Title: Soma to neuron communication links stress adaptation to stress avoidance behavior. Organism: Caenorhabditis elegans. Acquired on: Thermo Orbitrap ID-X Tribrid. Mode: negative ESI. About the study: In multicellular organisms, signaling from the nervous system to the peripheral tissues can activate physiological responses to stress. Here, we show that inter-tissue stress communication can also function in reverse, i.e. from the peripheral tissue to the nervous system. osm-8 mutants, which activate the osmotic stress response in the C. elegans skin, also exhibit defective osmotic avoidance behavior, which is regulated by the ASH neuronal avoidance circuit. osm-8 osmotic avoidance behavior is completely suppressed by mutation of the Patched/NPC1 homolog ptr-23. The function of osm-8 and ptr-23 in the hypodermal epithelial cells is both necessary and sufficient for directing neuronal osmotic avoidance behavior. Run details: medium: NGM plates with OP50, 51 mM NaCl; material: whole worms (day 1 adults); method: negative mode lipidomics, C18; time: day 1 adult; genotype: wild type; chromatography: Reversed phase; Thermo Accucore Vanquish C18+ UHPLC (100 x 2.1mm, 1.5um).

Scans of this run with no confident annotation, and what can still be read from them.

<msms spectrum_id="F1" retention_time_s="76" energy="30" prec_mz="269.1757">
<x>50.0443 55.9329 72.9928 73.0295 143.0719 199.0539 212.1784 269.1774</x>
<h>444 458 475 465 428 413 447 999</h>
<ann>"" "" "C2HO3-" "C3H5O2-" "C7H11O3-" "" "" "C15H25O4- precursor"</ann>
</msms>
Ion formula probably C15H25O4-. Estimated probability 0.65. The spectrum may be mixed.

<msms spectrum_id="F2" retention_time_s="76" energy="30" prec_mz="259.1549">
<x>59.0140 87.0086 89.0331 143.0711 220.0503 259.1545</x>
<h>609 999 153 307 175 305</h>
<ann>"C2H3O2-" "C3H3O3-" "" "C7H11O3-" "" "C13H23O5- precursor"</ann>
</msms>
Likely formula C13H24O5 ([M-H]-, ion C13H23O5-). Estimated probability 0.74. The spectrum may be mixed.

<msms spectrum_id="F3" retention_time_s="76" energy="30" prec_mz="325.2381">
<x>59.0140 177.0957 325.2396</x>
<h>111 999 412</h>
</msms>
Ion formula probably C19H33O4-. This scan alone may not settle the call. The spectrum may be mixed.

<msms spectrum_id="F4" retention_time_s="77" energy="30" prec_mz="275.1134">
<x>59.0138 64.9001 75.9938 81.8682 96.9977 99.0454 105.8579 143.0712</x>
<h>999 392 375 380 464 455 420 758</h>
<ann>"C2H3O2-" "" "" "" "" "C5H7O2-" "" "C7H11O3-"</ann>
</msms>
Ion formula probably C12H19O7-. Estimated probability 0.78. The spectrum may be mixed.

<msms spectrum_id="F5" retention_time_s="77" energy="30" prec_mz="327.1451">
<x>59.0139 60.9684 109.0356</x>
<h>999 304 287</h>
<ann>"C2H3O2-" "" ""</ann>
</msms>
The ion is C16H23O7-. This scan alone may not settle the call. Estimated probability 0.95. The spectrum may be mixed.

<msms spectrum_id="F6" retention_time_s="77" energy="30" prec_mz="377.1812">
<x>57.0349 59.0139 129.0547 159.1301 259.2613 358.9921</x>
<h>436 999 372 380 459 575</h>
<ann>"C3H5O-" "C2H3O2-" "C6H9O3-" "" "" ""</ann>
</msms>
Ion formula probably C17H29O9-. Estimated probability 0.64. The spectrum may be mixed.

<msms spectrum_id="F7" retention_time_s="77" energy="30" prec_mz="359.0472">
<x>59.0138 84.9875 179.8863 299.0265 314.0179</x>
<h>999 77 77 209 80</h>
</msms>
Unassigned. The spectrum may be mixed.

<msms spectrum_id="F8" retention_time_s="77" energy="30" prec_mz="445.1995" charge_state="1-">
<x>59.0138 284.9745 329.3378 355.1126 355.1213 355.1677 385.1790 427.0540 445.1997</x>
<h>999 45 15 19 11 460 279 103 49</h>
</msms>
Formula candidates: C21H34O8P-, score 0.86. If right, neutral C21H35O8P, [M-H]-. Assuming C21H34O8P-: fragments: 385.1790 C19H30O6P-, 355.1677 C18H28O5P-, 59.0138 C2H3O2-. Losses from the precursor: C2H4O2 to 385.1790.

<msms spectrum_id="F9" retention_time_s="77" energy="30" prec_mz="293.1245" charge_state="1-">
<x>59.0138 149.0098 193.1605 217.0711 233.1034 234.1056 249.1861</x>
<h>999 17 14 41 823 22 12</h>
<ann>"C2H3O2-" "" "" "C9H13O6-" "C10H17O6-" "" ""</ann>
</msms>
Ion formula probably C12H21O8-. Another ion of the same compound would help confirm this. Estimated probability 0.74.

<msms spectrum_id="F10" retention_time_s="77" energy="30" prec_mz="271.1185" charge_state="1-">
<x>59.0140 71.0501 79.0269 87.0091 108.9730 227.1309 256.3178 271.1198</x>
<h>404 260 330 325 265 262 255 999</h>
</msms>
The ion is C13H19O6-. This scan alone may not settle the call.

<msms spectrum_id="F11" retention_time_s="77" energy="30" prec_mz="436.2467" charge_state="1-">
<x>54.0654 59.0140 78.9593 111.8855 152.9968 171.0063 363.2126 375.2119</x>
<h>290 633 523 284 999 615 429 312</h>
<ann>"" "C2H3O2-" "O3P-" "" "C3H6O5P-" "C3H8O6P-" "" ""</ann>
</msms>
Ion formula probably C20H39NO7P-. This scan alone may not settle the call. Estimated probability 0.72.
Candidates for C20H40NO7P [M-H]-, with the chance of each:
- CCCCCC=CCCCCCCCC(=O)NCCOP(=O)(O)OCC(O)CO (in silico): 10%
- not listed: 90%

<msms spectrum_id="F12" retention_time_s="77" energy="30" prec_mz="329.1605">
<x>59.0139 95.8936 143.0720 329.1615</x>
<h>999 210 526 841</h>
<ann>"C2H3O2-" "" "C7H11O3-" "C16H25O7- precursor"</ann>
</msms>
Ion formula probably C16H25O7-. Estimated probability 0.68.

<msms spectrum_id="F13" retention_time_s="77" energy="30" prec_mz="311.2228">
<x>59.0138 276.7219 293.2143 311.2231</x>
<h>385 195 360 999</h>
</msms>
Likely formula C18H32O4 ([M-H]-, ion C18H31O4-).

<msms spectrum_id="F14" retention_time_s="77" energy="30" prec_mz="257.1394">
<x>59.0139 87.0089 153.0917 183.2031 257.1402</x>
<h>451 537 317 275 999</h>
<ann>"C2H3O2-" "C3H3O3-" "C9H13O2-" "" "C13H21O5- precursor"</ann>
</msms>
Ion formula probably C13H21O5-. Estimated probability 0.90. The spectrum may be mixed.

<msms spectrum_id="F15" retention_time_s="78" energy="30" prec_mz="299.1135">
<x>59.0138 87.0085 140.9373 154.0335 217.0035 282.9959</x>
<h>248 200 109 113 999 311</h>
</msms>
Not annotated. The spectrum may be mixed.
